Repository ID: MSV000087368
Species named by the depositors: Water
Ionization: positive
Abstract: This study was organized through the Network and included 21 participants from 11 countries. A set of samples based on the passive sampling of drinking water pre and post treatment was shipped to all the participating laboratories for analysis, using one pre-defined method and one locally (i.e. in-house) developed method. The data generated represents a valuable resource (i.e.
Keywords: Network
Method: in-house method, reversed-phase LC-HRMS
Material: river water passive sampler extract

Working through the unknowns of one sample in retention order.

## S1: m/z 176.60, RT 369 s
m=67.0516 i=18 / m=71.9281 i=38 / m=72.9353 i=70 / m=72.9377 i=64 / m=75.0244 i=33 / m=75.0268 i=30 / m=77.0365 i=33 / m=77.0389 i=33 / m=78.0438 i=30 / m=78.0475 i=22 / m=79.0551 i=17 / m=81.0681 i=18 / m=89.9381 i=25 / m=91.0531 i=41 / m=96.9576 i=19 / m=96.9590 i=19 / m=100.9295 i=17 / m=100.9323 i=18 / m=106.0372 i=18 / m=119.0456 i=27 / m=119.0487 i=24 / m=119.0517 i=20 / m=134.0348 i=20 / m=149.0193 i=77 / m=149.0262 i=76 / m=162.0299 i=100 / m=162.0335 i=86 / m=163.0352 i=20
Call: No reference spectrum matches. No formula scored well.

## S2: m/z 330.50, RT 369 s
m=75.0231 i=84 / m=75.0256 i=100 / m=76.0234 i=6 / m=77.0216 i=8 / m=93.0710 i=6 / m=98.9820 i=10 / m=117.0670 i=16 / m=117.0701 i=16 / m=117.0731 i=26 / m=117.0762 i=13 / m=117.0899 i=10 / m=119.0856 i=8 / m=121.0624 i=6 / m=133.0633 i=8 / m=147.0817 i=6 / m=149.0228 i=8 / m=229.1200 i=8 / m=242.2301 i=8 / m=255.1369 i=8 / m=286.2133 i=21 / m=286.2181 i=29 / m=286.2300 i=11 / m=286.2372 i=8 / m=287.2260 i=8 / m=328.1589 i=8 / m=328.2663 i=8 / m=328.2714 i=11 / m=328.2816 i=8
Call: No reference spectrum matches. No formula scored well. Fragments with one fitting formula: 119.0856 C9H11+, 117.0701 C9H9+.

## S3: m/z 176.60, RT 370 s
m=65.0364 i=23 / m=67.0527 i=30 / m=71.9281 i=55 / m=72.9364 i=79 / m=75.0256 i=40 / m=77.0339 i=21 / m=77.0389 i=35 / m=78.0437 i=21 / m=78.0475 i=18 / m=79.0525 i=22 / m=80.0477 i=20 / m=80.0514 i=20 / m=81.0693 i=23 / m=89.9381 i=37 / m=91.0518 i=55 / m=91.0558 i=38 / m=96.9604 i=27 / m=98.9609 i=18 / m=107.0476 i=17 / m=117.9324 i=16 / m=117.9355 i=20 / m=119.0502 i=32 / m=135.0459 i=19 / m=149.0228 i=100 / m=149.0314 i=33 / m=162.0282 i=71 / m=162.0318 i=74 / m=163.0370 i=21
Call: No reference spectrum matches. No formula scored well.

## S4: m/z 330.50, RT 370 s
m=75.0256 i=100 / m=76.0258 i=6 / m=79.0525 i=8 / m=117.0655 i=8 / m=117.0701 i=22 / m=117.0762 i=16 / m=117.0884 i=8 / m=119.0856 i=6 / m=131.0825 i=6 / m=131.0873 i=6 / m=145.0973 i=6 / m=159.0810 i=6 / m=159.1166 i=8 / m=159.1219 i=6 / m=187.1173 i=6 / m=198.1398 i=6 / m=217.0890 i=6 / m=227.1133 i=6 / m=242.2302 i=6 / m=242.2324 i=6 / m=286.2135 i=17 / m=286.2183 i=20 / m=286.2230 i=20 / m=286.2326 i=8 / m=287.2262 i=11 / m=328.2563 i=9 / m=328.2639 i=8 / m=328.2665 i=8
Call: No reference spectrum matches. No formula scored well. Fragments with one fitting formula: 119.0856 C9H11+, 117.0701 C9H9+, 117.0655 C4H9N2O2+.

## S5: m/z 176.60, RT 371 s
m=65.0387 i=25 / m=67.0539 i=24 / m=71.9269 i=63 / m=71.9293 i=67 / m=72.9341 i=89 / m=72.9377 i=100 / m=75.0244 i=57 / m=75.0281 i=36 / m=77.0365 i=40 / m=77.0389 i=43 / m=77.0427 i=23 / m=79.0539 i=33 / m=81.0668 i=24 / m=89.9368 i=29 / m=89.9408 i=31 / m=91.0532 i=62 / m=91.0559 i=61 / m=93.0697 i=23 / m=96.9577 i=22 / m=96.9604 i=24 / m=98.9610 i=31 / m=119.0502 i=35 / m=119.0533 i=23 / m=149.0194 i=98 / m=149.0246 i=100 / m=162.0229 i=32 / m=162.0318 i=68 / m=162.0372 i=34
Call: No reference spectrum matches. No formula scored well.

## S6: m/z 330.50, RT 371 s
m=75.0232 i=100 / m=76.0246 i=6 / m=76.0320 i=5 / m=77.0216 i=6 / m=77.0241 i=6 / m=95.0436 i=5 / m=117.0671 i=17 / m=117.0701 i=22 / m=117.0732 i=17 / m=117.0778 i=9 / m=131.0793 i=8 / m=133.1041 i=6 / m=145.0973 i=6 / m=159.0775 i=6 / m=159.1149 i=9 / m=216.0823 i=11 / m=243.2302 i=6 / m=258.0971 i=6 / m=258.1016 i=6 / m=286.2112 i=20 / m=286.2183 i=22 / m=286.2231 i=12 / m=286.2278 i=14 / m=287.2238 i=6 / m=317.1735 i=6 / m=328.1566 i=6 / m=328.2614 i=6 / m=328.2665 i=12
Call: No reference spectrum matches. No formula scored well. Fragments with one fitting formula: 117.0701 C9H9+.

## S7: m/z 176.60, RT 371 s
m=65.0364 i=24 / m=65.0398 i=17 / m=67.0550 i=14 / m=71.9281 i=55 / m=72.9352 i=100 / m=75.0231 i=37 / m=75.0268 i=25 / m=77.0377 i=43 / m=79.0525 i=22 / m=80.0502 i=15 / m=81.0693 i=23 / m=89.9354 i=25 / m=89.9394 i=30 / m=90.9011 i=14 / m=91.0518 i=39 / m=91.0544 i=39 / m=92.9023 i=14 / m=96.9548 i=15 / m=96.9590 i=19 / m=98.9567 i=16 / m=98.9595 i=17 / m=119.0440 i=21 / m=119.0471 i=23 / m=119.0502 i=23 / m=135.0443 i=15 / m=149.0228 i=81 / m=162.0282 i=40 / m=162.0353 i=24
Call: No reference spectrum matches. No formula scored well.

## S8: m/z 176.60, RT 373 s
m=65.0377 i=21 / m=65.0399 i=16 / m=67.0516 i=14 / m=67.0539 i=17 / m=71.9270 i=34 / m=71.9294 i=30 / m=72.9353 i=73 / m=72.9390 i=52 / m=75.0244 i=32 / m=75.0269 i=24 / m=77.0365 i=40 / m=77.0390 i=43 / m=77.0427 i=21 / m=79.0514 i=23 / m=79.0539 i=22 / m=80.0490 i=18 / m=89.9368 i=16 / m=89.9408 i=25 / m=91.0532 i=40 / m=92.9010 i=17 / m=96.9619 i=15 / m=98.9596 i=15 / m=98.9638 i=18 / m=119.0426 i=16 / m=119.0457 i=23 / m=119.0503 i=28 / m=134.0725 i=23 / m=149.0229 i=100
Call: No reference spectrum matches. No formula scored well.
